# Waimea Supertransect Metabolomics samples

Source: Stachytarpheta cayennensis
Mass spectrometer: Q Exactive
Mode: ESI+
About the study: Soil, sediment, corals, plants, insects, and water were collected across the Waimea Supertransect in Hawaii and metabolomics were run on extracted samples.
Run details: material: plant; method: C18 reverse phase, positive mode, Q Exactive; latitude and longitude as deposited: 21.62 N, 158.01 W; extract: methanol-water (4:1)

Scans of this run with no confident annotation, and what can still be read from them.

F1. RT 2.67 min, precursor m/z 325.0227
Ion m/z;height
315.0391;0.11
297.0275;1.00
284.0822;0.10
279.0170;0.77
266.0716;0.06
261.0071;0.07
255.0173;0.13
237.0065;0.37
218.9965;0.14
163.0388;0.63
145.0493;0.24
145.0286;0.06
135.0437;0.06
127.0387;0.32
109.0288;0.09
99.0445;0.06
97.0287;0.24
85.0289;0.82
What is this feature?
Neutral losses: CO to 297.0275, CH2O2 to 279.0170. Candidate ion formulas, none certain: C10H13O10S+ (90% of fragment height). Top candidate: [M+H]+ of C10H12O10S. If C10H13O10S+: assigned ions: 297.0275 C9H13O9S+, 279.0170 C9H11O8S+, 261.0071 C9H9O7S+, 255.0173 C7H11O8S+, 237.0065 C7H9O7S+, 218.9965 C7H7O6S+, 163.0388 C9H7O3+, 145.0493 C6H9O4+, 145.0286 C9H5O2+, 135.0437 C8H7O2+, 127.0387 C6H7O3+, 109.0288 C6H5O2+, 99.0445 C5H7O2+, 97.0287 C5H5O2+, 85.0289 C4H5O2+. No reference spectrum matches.

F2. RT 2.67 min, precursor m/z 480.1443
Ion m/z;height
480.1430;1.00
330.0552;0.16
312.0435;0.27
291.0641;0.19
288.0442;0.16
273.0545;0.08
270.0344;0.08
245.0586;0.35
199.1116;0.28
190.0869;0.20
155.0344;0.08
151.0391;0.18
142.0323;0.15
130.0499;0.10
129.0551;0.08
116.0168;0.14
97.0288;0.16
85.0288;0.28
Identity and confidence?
By mass alone: 155.0344 C7H7O4+, 130.0499 C5H8NO3+, 129.0551 C6H9O3+, 97.0288 C5H5O2+, 85.0288 C4H5O2+. No formula scored well. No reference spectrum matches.

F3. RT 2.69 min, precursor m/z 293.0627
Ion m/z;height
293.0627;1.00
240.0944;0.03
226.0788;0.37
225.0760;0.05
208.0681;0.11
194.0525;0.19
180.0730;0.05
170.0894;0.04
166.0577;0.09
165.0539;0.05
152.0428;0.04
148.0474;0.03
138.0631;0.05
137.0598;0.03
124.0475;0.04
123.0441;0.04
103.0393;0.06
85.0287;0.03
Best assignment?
Composition C12H14NaO7+; not identified further. Another ion of the same compound would help confirm this.

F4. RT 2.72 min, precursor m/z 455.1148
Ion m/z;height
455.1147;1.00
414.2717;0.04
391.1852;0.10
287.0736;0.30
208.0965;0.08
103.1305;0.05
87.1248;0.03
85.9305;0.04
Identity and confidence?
Composition C18H24NaO12+; not identified further. This scan alone may not settle the call.

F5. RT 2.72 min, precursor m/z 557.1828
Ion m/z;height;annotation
522.3297;0.02;
412.9413;0.03;
309.9358;0.03;
298.8925;0.03;
297.0941;1.00;C12H18NaO7+
283.0785;0.64;C11H16NaO7+
265.0680;0.43;C11H14NaO6+
247.0572;0.15;C11H12NaO5+
195.0628;0.06;C8H12NaO4+
163.0365;0.17;C7H8NaO3+
158.0507;0.02;
79.9817;0.02;
Which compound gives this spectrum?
Best ion formula, uncertain: C23H34NaO14+. (p = 0.50)

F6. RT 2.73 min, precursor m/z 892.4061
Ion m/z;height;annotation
432.2320;0.05;C31H30NO+
298.0981;0.04;
292.2015;0.10;C16H26N3O2+
275.1739;0.05;
204.1023;0.05;C12H14NO2+
191.0704;0.10;C11H11O3+
157.1335;0.14;C8H17N2O+
155.1179;0.17;C8H15N2O+
147.0439;1.00;C9H7O2+
119.0493;0.07;C8H7O+
98.0969;0.05;C6H12N+
What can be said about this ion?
Best ion formula, uncertain: C43H62N3O17+. (p = 0.68)

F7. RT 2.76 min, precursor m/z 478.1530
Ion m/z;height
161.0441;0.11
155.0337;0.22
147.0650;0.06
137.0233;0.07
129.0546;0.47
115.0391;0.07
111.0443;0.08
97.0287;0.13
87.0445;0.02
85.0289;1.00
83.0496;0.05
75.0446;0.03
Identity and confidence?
Probably not a sample metabolite as such: magnesium adduct ion, MgC15H33NO12Cl+. (p = 0.56)

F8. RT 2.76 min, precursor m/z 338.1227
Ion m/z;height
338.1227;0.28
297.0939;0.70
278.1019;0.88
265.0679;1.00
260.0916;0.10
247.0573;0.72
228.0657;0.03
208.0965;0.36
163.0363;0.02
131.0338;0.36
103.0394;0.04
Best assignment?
Neutral losses: C2H4O2 to 278.1019. By mass alone: 131.0338 C5H7O4+. No formula scored well. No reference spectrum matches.

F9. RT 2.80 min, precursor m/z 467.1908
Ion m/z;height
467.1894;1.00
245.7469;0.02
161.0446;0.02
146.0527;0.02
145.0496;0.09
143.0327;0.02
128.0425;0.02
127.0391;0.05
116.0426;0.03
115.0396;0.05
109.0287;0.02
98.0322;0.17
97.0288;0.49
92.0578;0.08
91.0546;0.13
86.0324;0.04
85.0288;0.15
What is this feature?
By mass alone: 145.0496 C6H9O4+, 127.0391 C6H7O3+, 97.0288 C5H5O2+, 91.0546 C7H7+, 85.0288 C4H5O2+. Possible markers: 91.0546 (benzyl or tropylium). No formula scored well. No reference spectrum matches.

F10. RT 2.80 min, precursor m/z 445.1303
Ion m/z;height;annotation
445.1313;1.00;precursor
427.1209;0.22;C17H24NaO11+ (H2O lost)
281.0434;0.03;
267.0835;0.05;C11H16NaO6+ (C6H10O6 lost)
249.0728;0.03;C11H14NaO5+ (C6H12O7 lost)
248.1359;0.11;
247.1335;0.05;C15H19O3+ (C2H7NaO9 lost)
230.0883;0.14;
229.0862;0.07;C14H13O3+
227.0920;0.04;C11H15O5+
217.0472;0.09;C10H10NaO4+
212.1158;0.05;
211.1130;0.03;
209.0811;0.07;C11H13O4+
177.0544;0.03;C10H9O3+
117.0545;0.05;C5H9O3+
97.0286;0.16;C5H5O2+
85.0288;0.06;C4H5O2+
What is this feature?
C17H26NaO12+; most likely C17H26O12 as [M+Na]+. No structure assigned. Class: Prenol lipids. This scan alone may not settle the call. (p = 0.89)

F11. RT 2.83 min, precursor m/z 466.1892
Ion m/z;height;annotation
201.1635;0.02;
163.0597;0.04;
161.0444;0.05;C6H9O5+
145.0495;0.17;C6H9O4+
143.0341;0.04;
127.0391;0.11;C6H7O3+
115.0391;0.09;C5H7O3+
109.0285;0.02;
97.0288;1.00;C5H5O2+
91.0547;0.28;C7H7+
85.0289;0.25;C4H5O2+
Identity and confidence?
Best ion formula, uncertain: C17H33NNaO12+. Another ion of the same compound would help confirm this. (p = 0.72)

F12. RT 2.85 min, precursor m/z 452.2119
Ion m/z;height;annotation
227.0903;0.02;
209.0807;1.00;C11H13O4+
195.0655;0.13;C10H11O4+
177.0545;0.21;C10H9O3+
149.0598;0.05;C9H9O2+
Which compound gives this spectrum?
Tentatively 7-O-Ethylmorroniside, CCOC1CC2C(C(=O)OC)=COC(OC3OC(CO)C(O)C(O)C3O)C2C(C)O1 or a related isomer (C19H30O11, [M+NH4]+). Class: Prenol lipids. (p = 0.51).
Chance of each structure for C19H30O11 [M+NH4]+: 7-O-Ethylmorroniside, CCOC1CC2C(C(=O)OC)=COC(OC3OC(CO)C(O)C(O)C3O)C2C(C)O1: 36%; Secologanin dimethyl acetal, C=CC1C(OC2OC(CO)C(O)C(O)C2O)OC=C(C(=O)OC)C1CC(OC)OC: 4%; CCOC1CC(C)(O)C2C(OC3OC(CO)C(O)C(O)C3O)OC=C(C(=O)OC)C12 (in silico): 4%; CCOC1(C)CC(O)C2C(C(=O)OC)=COC(OC3OC(CO)C(O)C(O)C3O)C21 (in silico): 3%; something else: 53%

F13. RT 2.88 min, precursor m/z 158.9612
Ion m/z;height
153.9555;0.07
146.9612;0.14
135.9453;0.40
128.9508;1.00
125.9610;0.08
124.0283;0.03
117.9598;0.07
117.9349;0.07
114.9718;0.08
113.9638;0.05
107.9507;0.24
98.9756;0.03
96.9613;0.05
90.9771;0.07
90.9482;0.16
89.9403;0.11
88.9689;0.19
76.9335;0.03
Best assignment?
Reads as inorganic or metal-containing ion. (p = 0.80)

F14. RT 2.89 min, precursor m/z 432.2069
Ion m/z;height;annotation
361.1488;0.24;C16H25O9+ (H9NO3 lost)
291.0705;0.18;
273.0601;0.83;
255.0496;0.16;
245.0654;0.07;
227.0546;0.08;C10H11O6+
177.0392;1.00;C6H9O6+
159.0287;0.58;C6H7O5+
150.0760;0.12;C5H12NO4+
141.0181;0.53;C6H5O4+
133.0495;0.62;C5H9O4+
131.0339;0.19;C5H7O4+
115.0392;0.99;C5H7O3+
113.0236;0.08;C5H5O3+
103.0392;0.14;C4H7O3+
97.0288;0.93;C5H5O2+
87.0445;0.48;C4H7O2+
85.0289;0.86;C4H5O2+
Best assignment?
C16H34NO12+; most likely C16H30O12 as [M+NH4]+. No structure assigned. (p = 0.74)

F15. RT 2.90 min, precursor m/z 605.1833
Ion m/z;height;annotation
605.1835;1.00;precursor
513.1373;0.02;C24H26NaO11+ (C3H8O3 lost)
429.1381;0.03;C17H26NaO11+ (C10H8O3 lost)
361.0886;0.18;C16H18NaO8+
345.0940;0.01;C16H18NaO7+
289.0678;0.02;C13H14NaO6+
259.0584;0.02;C12H12NaO5+
218.9140;0.01;
217.0470;0.19;C10H10NaO4+
205.0469;0.01;C9H10NaO4+
173.0571;0.03;C9H10NaO2+
85.0442;0.01;
What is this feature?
C27H34NaO14+; most likely C27H34O14 as [M+Na]+. No structure assigned. (p = 0.72)
